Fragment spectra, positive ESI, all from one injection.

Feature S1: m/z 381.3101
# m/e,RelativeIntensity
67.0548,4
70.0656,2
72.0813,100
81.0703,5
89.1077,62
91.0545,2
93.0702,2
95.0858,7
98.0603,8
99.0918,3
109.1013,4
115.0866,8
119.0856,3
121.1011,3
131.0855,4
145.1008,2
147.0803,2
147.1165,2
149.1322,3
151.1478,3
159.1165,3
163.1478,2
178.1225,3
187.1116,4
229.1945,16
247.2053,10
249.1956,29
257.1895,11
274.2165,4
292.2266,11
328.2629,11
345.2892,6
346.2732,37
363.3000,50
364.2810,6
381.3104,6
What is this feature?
Likely formula C22H40N2O3 ([M+H]+, ion C22H41N2O3+). Confidence 0.81. RT = 10.7 min.
Assigned peaks: 67.0548 C5H7+ | 72.0813 C4H10N+ | 81.0703 C6H9+ | 89.1077 C4H13N2+ | 95.0858 C7H11+ | 98.0603 C5H8NO+ | 115.0866 C5H11N2O+ | 187.1116 C13H15O+ | 247.2053 C17H27O+ | 249.1956 C15H25N2O+ | 292.2266 C18H30NO2+ (loss of C4H11NO) | 328.2629 C22H34NO+ (loss of 2 H2O + NH3) | 345.2892 C22H37N2O+ (loss of 2 H2O) | 346.2732 C22H36NO2+ (loss of H2O + NH3) | 363.3000 C22H39N2O2+ (loss of H2O) | 381.3104 C22H41N2O3+ (precursor)
Ranked candidates for C22H40N2O3 [M+H]+: CCCCCC(O)C=CC1CCC(=O)C1CCCCC(=O)NCCCCN (in silico), p=0.11 | something else, p=0.89

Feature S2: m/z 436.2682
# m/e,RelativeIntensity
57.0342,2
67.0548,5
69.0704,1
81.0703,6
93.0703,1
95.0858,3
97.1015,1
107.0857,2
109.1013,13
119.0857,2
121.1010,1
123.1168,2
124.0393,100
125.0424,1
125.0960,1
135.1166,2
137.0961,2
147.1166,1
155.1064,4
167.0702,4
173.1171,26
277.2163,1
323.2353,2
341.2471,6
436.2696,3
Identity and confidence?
Formula candidates: C24H38NO6+ (score 0.83, explains 89%). Assuming C24H38NO6+: peaks explained: 341.2471 C23H33O2+, 173.1171 C9H17O3+, 109.1013 C8H13+, 81.0703 C6H9+, 67.0548 C5H7+. RT = 10.7 min

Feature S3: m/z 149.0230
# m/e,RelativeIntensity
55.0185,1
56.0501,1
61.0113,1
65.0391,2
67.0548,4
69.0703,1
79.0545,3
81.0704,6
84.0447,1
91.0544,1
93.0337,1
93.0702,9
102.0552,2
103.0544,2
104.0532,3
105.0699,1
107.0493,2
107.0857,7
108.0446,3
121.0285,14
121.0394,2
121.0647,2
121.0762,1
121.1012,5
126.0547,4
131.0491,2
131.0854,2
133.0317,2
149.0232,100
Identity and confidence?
Tentative composition C8H5O3+. This spectrum alone may not be enough to confirm it. RT = 10.8 min

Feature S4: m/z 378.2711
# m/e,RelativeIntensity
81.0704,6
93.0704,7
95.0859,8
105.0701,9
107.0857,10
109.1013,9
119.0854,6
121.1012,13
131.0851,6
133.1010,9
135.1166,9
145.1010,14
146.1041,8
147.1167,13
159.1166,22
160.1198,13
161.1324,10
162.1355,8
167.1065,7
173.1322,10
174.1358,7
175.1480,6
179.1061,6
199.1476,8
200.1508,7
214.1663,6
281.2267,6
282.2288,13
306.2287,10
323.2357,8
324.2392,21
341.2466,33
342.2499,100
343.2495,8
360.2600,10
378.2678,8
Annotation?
Composition C23H37O4+; not identified further. What was isolated is the M+1 isotope of that ion. RT = 10.8 min

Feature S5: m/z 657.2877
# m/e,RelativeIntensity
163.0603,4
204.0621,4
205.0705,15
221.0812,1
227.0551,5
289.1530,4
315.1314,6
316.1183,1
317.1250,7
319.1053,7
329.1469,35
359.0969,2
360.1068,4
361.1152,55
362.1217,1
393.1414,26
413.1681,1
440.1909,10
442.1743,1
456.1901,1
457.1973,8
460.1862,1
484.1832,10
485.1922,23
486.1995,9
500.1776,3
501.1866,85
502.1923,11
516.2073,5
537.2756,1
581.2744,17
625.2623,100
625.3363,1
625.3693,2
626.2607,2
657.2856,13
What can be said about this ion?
Likely formula C34H42N4O8 ([M+Na]+, ion C34H42N4NaO8+). Class: Tetrapyrroles and derivatives. Confidence 0.81. RT = 10.8 min.
Assigned peaks: 205.0705 C8H13O6+ | 227.0551 C10H11O6+ | 289.1530 C14H22N2NaO3+ | 315.1314 C15H20N2NaO4+ | 319.1053 C17H16N2NaO3+ | 329.1469 C16H22N2NaO4+ | 484.1832 C26H27N3NaO5+ | 486.1995 C26H29N3NaO5+ | 625.2623 C33H38N4NaO7+ (loss of CH4O) | 657.2856 C34H42N4NaO8+ (precursor)

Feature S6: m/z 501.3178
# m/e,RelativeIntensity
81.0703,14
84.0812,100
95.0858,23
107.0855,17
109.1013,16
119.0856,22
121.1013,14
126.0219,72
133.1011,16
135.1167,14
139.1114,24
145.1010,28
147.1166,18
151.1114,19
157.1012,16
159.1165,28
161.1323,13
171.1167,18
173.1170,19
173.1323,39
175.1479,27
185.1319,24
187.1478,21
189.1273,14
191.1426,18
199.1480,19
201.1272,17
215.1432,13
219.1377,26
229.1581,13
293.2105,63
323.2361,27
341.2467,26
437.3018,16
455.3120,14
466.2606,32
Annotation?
Precursor loses CH2O2 + H2O to 437.3018. Low-mass fragments fit 173.1323 C13H17+, 173.1170 C9H17O3+, 171.1167 C13H15+, 161.1323 C12H17+, 159.1165 C12H15+, 157.1012 C12H13+, 151.1114 C10H15O+, 147.1166 C11H15+, 145.1010 C11H13+, 139.1114 C9H15O+, 135.1167 C10H15+, 133.1011 C10H13+, 121.1013 C9H13+, 119.0856 C9H11+, 109.1013 C8H13+, 107.0855 C8H11+, 95.0858 C7H11+, 84.0812 C5H10N+, 81.0703 C6H9+. RT = 10.8 min

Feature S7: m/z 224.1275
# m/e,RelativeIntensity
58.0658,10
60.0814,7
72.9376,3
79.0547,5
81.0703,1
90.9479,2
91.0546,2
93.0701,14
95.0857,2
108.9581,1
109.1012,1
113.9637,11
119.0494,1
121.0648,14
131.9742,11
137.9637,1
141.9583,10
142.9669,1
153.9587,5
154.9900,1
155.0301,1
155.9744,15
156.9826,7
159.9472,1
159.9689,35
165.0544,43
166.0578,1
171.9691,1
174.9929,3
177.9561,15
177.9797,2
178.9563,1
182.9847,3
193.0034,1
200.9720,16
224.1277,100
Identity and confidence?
Tentative composition C12H18NO3+. RT = 10.8 min

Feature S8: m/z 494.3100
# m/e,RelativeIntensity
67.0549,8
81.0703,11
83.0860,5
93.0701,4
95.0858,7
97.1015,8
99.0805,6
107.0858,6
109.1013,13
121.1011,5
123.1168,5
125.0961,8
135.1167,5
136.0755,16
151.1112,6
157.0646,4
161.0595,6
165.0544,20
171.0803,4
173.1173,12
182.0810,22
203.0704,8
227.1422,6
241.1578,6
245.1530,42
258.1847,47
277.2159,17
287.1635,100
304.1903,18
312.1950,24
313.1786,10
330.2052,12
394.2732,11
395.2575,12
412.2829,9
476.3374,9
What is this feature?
Likely formula C27H43NO7 ([M+H]+, ion C27H44NO7+). Confidence 0.87. RT = 10.8 min.
Assigned peaks: 67.0549 C5H7+ | 81.0703 C6H9+ | 83.0860 C6H11+ | 93.0701 C7H9+ | 95.0858 C7H11+ | 97.1015 C7H13+ | 99.0805 C6H11O+ | 107.0858 C8H11+ | 109.1013 C8H13+ | 121.1011 C9H13+ | 123.1168 C9H15+ | 125.0961 C8H13O+ | 135.1167 C10H15+ | 136.0755 C8H10NO+ | 151.1112 C10H15O+ | 157.0646 C11H9O+ | 161.0595 C10H9O2+ | 165.0544 C9H9O3+ | 171.0803 C12H11O+ | 173.1173 C9H17O3+ | 182.0810 C9H12NO3+ | 203.0704 C12H11O3+ | 227.1422 C16H19O+ | 241.1578 C17H21O+ | 245.1530 C16H21O2+ | 258.1847 C17H24NO+ | 277.2159 C18H29O2+ | 287.1635 C18H23O3+ | 304.1903 C18H26NO3+ | 330.2052 C20H28NO3+ | 394.2732 C26H36NO2+ | 395.2575 C26H35O3+ (loss of CH9NO4)

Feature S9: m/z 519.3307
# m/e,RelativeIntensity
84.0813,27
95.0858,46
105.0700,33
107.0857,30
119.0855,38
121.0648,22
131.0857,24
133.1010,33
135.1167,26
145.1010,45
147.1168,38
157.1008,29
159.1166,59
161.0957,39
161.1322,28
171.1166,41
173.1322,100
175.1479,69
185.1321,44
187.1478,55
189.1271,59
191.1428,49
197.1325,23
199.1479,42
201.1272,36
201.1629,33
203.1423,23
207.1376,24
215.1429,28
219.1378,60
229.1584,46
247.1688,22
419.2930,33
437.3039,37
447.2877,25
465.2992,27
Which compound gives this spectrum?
Precursor loses 3 H2O to 465.2992. Low-mass fragments fit 173.1322 C13H17+, 171.1166 C13H15+, 161.1322 C12H17+, 159.1166 C12H15+, 157.1008 C12H13+, 147.1168 C11H15+, 145.1010 C11H13+, 135.1167 C10H15+, 133.1010 C10H13+, 131.0857 C10H11+, 121.0648 C8H9O+, 119.0855 C9H11+, 107.0857 C8H11+, 105.0700 C8H9+, 95.0858 C7H11+. RT = 10.8 min

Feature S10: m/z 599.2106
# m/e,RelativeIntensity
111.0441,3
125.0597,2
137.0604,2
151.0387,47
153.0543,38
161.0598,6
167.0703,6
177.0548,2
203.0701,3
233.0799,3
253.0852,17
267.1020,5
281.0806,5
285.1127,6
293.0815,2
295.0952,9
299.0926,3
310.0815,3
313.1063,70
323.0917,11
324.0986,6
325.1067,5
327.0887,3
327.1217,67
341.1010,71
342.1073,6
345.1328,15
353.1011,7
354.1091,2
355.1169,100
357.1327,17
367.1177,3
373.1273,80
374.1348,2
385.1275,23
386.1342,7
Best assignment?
Tentative composition C31H35O12+. Confidence 0.78. RT = 10.8 min.
Assigned peaks: 151.0387 C8H7O3+ | 153.0543 C8H9O3+ | 161.0598 C10H9O2+ | 167.0703 C9H11O3+ | 253.0852 C16H13O3+ | 267.1020 C17H15O3+ | 281.0806 C17H13O4+ | 285.1127 C17H17O4+ | 313.1063 C18H17O5+ | 323.0917 C19H15O5+ | 325.1067 C19H17O5+ | 327.1217 C19H19O5+ | 341.1010 C19H17O6+ | 345.1328 C19H21O6+ | 353.1011 C20H17O6+ | 355.1169 C20H19O6+ | 357.1327 C20H21O6+ | 373.1273 C20H21O7+ | 385.1275 C21H21O7+

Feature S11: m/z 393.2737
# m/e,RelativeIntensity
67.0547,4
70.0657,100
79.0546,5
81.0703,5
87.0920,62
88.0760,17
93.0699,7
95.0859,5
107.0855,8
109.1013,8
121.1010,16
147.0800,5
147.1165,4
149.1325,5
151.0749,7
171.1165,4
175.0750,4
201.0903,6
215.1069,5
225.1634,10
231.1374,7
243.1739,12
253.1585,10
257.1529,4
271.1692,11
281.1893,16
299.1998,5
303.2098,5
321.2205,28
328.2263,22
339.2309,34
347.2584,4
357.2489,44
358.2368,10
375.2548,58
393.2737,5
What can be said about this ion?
Likely formula C22H36N2O4 ([M+H]+, ion C22H37N2O4+). Confidence 0.79. RT = 10.8 min.
Assigned peaks: 67.0547 C5H7+ | 70.0657 C4H8N+ | 79.0546 C6H7+ | 81.0703 C6H9+ | 87.0920 C4H11N2+ | 88.0760 C4H10NO+ | 93.0699 C7H9+ | 95.0859 C7H11+ | 107.0855 C8H11+ | 109.1013 C8H13+ | 121.1010 C9H13+ | 147.0800 C10H11O+ | 147.1165 C11H15+ | 149.1325 C11H17+ | 151.0749 C9H11O2+ | 171.1165 C13H15+ | 175.0750 C11H11O2+ | 201.0903 C13H13O2+ | 215.1069 C14H15O2+ | 231.1374 C15H19O2+ | 243.1739 C17H23O+ | 281.1893 C20H25O+ | 299.1998 C20H27O2+ (loss of C2H10N2O2) | 328.2263 C21H30NO2+ (loss of CH7NO2) | 358.2368 C22H32NO3+ (loss of H2O + NH3) | 393.2737 C22H37N2O4+ (precursor)

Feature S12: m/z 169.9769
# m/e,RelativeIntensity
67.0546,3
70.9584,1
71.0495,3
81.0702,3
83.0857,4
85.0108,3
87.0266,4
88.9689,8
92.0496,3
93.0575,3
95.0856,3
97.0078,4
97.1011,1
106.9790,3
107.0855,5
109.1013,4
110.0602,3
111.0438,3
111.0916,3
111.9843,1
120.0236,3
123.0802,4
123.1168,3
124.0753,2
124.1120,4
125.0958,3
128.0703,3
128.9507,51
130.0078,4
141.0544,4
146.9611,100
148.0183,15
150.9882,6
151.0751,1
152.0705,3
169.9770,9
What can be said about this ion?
Likely iron adduct ion: FeC4H6N2O2+. Confidence 0.77. RT = 10.9 min

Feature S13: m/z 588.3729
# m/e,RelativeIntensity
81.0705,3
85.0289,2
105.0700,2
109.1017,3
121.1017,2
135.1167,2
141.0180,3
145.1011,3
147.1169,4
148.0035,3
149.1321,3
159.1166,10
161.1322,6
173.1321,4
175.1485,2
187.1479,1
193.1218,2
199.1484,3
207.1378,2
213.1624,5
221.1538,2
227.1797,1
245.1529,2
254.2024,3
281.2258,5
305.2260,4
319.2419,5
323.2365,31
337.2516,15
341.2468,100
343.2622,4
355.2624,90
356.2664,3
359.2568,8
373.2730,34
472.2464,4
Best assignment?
Composition C30H54NO10+; not identified further. Another ion of the same compound would help confirm this. Some main peaks are unassigned, so the spectrum may be mixed. RT = 10.9 min

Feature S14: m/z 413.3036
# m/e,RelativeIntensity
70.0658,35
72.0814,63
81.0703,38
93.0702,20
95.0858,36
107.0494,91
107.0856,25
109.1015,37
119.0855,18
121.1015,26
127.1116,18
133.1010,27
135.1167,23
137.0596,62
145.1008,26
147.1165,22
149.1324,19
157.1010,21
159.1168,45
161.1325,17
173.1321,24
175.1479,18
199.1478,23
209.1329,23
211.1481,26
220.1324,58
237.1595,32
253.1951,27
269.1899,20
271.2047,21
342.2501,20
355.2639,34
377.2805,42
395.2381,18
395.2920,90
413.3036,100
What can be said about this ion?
Low-mass fragments fit 173.1321 C13H17+, 161.1325 C12H17+, 159.1168 C12H15+, 157.1010 C12H13+, 149.1324 C11H17+, 147.1165 C11H15+, 145.1008 C11H13+, 137.0596 C8H9O2+, 135.1167 C10H15+, 133.1010 C10H13+, 127.1116 C8H15O+, 121.1015 C9H13+, 119.0855 C9H11+, 109.1015 C8H13+, 107.0856 C8H11+, 107.0494 C7H7O+, 95.0858 C7H11+, 93.0702 C7H9+, 81.0703 C6H9+. RT = 10.9 min

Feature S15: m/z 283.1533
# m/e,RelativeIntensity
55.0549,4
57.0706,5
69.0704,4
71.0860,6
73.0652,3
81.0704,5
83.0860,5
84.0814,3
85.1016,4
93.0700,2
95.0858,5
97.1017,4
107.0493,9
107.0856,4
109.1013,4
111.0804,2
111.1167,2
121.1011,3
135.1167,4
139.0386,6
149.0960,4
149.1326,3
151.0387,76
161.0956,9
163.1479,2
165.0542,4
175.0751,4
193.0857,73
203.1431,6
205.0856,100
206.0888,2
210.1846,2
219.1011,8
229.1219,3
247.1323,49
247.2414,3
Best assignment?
Likely formula C15H22O5 ([M+H]+, ion C15H23O5+). Confidence 0.85. RT = 10.9 min.
Assigned peaks: 57.0706 C4H9+ | 69.0704 C5H9+ | 71.0860 C5H11+ | 81.0704 C6H9+ | 83.0860 C6H11+ | 95.0858 C7H11+ | 97.1017 C7H13+ | 107.0493 C7H7O+ | 139.0386 C7H7O3+ | 149.0960 C10H13O+ | 151.0387 C8H7O3+ | 161.0956 C11H13O+ | 165.0542 C9H9O3+ | 193.0857 C11H13O3+ (loss of C4H10O2) | 203.1431 C14H19O+ (loss of CH4O4) | 205.0856 C12H13O3+ (loss of C3H10O2) | 219.1011 C13H15O3+ (loss of C2H8O2) | 247.1323 C15H19O3+ (loss of 2 H2O)

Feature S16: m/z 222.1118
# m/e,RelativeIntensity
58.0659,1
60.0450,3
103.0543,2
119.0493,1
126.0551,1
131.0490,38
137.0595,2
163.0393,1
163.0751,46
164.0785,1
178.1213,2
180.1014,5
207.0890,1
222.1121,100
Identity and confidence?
[M+H]+ of C12H15NO3; a weak lead is N-[3-(4-hydroxy-3-methoxyphenyl)prop-2-enyl]acetamide, COc1cc(C=CCNC(C)=O)ccc1O or something close to it. Confidence 0.52. RT = 10.9 min.
Assigned peaks: 60.0450 C2H6NO+ | 131.0490 C9H7O+ (loss of C3H9NO2) | 137.0595 C8H9O2+ (loss of C4H7NO) | 163.0751 C10H11O2+ (loss of C2H5NO) | 180.1014 C10H14NO2+ (loss of C2H2O) | 222.1121 C12H16NO3+ (precursor)
Ranked candidates for C12H15NO3 [M+H]+: N-[3-(4-hydroxy-3-methoxyphenyl)prop-2-enyl]acetamide, COc1cc(C=CCNC(C)=O)ccc1O, p=0.39 | something else, p=0.61

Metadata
Species: Mus musculus
Treatment: high-fat diet
Data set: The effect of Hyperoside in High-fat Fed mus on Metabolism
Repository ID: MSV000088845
